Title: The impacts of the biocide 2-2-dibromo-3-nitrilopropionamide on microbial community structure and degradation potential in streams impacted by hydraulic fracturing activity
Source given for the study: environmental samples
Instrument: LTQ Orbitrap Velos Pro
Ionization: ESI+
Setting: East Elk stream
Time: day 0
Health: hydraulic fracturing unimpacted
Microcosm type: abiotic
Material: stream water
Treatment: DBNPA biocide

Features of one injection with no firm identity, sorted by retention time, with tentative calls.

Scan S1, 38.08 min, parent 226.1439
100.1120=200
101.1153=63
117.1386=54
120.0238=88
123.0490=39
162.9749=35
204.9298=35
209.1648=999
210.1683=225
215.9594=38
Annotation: Fragments with one fitting formula: 117.1386 C6H17N2+, 100.1120 C6H14N+.

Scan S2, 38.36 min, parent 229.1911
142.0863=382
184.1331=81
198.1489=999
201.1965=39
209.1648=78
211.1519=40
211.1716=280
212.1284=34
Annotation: Losses from the precursor: CH5N to 198.1489. Main product ions: 198.1489 C11H20NO2+, 184.1331 C10H18NO2+, 142.0863 C7H12NO2+. Best ion formula, uncertain: C12H25N2O2+.

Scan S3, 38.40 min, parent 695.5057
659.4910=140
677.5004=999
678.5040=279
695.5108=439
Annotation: Best ion formula, uncertain: C36H67N6O7+.

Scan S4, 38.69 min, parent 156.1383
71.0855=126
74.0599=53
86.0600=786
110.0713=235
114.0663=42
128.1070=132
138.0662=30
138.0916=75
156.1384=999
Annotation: Losses from the precursor: C2H4 to 128.1070. Fragments with one fitting formula: 86.0600 C4H8NO+, 74.0599 C3H8NO+, 71.0855 C5H11+. Candidate ion formulas, none certain: C9H18NO+, score 0.24.

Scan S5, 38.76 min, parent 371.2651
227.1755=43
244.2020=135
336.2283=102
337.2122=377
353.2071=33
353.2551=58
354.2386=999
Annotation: Losses from the precursor: NH3 to 354.2386, H2O + NH3 to 336.2283. Assigned ions: 354.2386 C18H32N3O4+, 244.2020 C12H26N3O2+. Tentatively N'-[6-[(6-amino-6-oxohexanoyl)amino]hexyl]hexanediamide, NC(=O)CCCCC(=O)NCCCCCCNC(=O)CCCCC(N)=O or a related isomer (C18H34N4O4, [M+H]+).
Chance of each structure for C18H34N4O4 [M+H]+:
  23% N'-[6-[(6-amino-6-oxohexanoyl)amino]hexyl]hexanediamide, NC(=O)CCCCC(=O)NCCCCCCNC(=O)CCCCC(N)=O
  77% other

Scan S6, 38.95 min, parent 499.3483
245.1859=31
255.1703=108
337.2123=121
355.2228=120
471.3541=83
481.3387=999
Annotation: Losses from the precursor: H2O to 481.3387. Candidate ion formulas, none certain: C25H47N4O6+, score 0.60; C23H52N2O7P+, score 0.09. If right, neutral C25H46N4O6, [M+H]+. Under C25H47N4O6+: peaks explained: 481.3387 C25H45N4O5+, 337.2123 C18H29N2O4+.

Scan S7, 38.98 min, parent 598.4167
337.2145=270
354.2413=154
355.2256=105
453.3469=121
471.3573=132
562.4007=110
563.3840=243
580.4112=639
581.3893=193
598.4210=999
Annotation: Losses from the precursor: NH3 to 581.3893. Assigned ions: 563.3840 C30H51N4O6+, 337.2145 C18H29N2O4+. Likely formula C30H55N5O7 ([M+H]+, ion C30H56N5O7+). Likely class: Fatty Acyls.

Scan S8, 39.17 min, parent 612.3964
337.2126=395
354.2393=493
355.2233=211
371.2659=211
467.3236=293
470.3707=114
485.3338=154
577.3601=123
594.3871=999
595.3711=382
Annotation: Losses from the precursor: NH3 to 595.3711, H2O to 594.3871, H2O + NH3 to 577.3601. Candidate ion formulas, none certain: C35H54N3O6+, score 0.17.

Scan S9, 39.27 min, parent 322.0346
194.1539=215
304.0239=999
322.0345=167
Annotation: Losses from the precursor: H2O to 304.0239. Candidate ion formulas, none certain: C9H12N3O8S+, score 0.14.

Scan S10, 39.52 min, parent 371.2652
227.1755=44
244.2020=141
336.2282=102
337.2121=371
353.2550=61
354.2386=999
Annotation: Losses from the precursor: NH3 to 354.2386, H2O + NH3 to 336.2282. Main product ions: 354.2386 C18H32N3O4+, 353.2550 C18H33N4O3+, 336.2282 C18H30N3O3+, 244.2020 C12H26N3O2+, 227.1755 C12H23N2O2+. Tentatively N'-[6-[(6-amino-6-oxohexanoyl)amino]hexyl]hexanediamide, NC(=O)CCCCC(=O)NCCCCCCNC(=O)CCCCC(N)=O or a related isomer (C18H34N4O4, [M+H]+).
Chance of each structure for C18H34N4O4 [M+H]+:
  23% N'-[6-[(6-amino-6-oxohexanoyl)amino]hexyl]hexanediamide, NC(=O)CCCCC(=O)NCCCCCCNC(=O)CCCCC(N)=O
  77% other

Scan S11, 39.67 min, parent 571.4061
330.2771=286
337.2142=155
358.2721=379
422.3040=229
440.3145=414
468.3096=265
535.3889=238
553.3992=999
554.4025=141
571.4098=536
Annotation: Candidate ion formulas, none certain: C29H55N4O7+, score 0.35.

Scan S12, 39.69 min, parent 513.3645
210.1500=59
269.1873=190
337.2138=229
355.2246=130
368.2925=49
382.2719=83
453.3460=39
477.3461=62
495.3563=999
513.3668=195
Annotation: Losses from the precursor: H2O to 495.3563. Candidate ion formulas, none certain: C29H50N2NaO4+, score 0.88; C26H49N4O6+, score 0.11. If right, neutral C29H50N2O4, [M+Na]+. Under C29H50N2NaO4+: peaks explained: 495.3563 C29H48N2NaO3+, 382.2719 C23H37NNaO2+, 355.2246 C21H32NaO3+, 210.1500 C12H20NO2+.

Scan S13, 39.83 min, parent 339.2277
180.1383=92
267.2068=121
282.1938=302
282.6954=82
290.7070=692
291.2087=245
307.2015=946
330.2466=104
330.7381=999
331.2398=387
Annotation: Losses from the precursor: CH4O to 307.2015.

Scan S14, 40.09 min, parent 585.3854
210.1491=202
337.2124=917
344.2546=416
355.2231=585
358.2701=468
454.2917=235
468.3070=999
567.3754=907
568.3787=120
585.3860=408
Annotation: Losses from the precursor: H2O to 567.3754. Main product ions: 567.3754 C32H52N2NaO5+, 468.3070 C27H43NNaO4+, 358.2701 C21H37NNaO2+. Best ion formula, uncertain: C32H54N2NaO6+.

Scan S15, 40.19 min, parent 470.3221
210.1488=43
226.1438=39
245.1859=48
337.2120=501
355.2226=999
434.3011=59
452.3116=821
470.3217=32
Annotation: Losses from the precursor: H2O to 452.3116. Fragments: 452.3116 C24H42N3O5+, 355.2226 C18H31N2O5+. Likely formula C24H43N3O6 ([M+H]+, ion C24H44N3O6+).

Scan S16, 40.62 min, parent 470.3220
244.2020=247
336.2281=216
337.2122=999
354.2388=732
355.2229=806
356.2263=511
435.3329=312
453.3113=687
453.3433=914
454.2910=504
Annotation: Likely formula C24H43N3O6 ([M+H]+, ion C24H44N3O6+). This scan alone may not settle the call.

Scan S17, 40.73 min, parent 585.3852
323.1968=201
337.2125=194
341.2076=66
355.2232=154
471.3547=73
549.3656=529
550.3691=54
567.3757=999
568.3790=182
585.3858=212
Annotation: Losses from the precursor: H2O to 567.3757, 2 H2O to 549.3656.

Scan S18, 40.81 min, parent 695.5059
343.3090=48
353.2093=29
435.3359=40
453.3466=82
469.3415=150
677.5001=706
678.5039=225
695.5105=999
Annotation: Peaks explained: 677.5001 C36H65N6O6+, 469.3415 C24H45N4O5+, 453.3466 C24H45N4O4+. Best ion formula, uncertain: C36H67N6O7+.

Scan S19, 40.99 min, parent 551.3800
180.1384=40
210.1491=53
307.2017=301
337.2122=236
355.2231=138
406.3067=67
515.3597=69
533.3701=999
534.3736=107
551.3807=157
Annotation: Losses from the precursor: H2O to 533.3701. Candidate ion formulas, none certain: C29H51N4O6+, score 0.63. If right, neutral C29H50N4O6, [M+H]+. Under C29H51N4O6+: peaks explained: 533.3701 C29H49N4O5+, 307.2017 C17H27N2O3+.

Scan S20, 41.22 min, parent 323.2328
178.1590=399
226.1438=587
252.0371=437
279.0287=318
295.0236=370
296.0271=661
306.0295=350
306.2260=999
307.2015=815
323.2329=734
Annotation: No confident match or formula.

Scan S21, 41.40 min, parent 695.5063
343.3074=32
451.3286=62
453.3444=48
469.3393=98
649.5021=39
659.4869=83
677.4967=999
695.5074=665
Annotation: Losses from the precursor: H2O to 677.4967. Fragment formulas: 677.4967 C36H65N6O6+, 659.4869 C36H63N6O5+, 469.3393 C24H45N4O5+. Best ion formula, uncertain: C36H67N6O7+.

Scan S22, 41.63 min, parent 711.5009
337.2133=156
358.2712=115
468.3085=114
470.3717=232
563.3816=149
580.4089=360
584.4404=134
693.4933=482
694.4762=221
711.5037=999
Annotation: Losses from the precursor: NH3 to 694.4762, H2O to 693.4933. Assigned ions: 694.4762 C36H64N5O8+, 693.4933 C36H65N6O7+. Likely formula C36H66N6O8 ([M+H]+, ion C36H67N6O8+).

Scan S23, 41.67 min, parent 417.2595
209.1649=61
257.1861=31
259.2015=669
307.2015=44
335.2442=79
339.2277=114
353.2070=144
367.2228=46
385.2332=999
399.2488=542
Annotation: Losses from the precursor: H2O to 399.2488, CH4O to 385.2332. Assigned ions: 399.2488 C20H35N2O6+, 385.2332 C19H33N2O6+, 353.2070 C18H29N2O5+, 339.2277 C18H31N2O4+, 335.2442 C17H35O6+, 259.2015 C13H27N2O3+. Best ion formula, uncertain: C20H37N2O7+.

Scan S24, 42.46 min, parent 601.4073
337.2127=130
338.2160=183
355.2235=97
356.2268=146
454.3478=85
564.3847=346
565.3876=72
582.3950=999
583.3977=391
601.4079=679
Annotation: Best ion formula, uncertain: C30H55N4O8+. What was isolated is the M+2 isotope of that ion.

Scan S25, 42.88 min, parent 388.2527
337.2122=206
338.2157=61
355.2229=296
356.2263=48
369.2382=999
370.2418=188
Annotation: Likely formula C19H34N2O6 ([M+H]+, ion C19H35N2O6+). What was isolated is the M+1 isotope of that ion.

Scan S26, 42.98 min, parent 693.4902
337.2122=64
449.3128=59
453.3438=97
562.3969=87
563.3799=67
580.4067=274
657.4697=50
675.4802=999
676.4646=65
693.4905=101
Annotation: Losses from the precursor: H2O to 675.4802. Fragment formulas: 675.4802 C36H63N6O6+, 580.4067 C30H54N5O6+. Best ion formula, uncertain: C36H65N6O7+.

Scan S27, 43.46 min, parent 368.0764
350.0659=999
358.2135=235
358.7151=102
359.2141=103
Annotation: Losses from the precursor: H2O to 350.0659. Candidate ion formulas, none certain: C19H14NO7+, score 0.73; C20H18NO2S2+, score 0.09. If right, neutral C19H13NO7, [M+H]+.

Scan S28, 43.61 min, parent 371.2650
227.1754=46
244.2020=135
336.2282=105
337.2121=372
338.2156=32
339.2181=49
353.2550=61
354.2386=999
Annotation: Losses from the precursor: NH3 to 354.2386, H2O + NH3 to 336.2282. Assigned ions: 354.2386 C18H32N3O4+, 353.2550 C18H33N4O3+, 336.2282 C18H30N3O3+, 244.2020 C12H26N3O2+. Tentatively N'-[6-[(6-amino-6-oxohexanoyl)amino]hexyl]hexanediamide, NC(=O)CCCCC(=O)NCCCCCCNC(=O)CCCCC(N)=O or a related isomer (C18H34N4O4, [M+H]+).
Chance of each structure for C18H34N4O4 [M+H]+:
  23% N'-[6-[(6-amino-6-oxohexanoyl)amino]hexyl]hexanediamide, NC(=O)CCCCC(=O)NCCCCCCNC(=O)CCCCC(N)=O
  77% other

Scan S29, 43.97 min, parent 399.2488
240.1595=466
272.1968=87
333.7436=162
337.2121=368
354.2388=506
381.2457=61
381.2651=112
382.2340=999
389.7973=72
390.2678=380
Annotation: Best ion formula, uncertain: C20H35N2O6+. Some main peaks are unassigned, so the spectrum may be mixed.

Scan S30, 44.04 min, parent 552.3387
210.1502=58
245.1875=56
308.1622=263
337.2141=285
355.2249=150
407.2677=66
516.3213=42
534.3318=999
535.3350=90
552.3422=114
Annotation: No annotation.
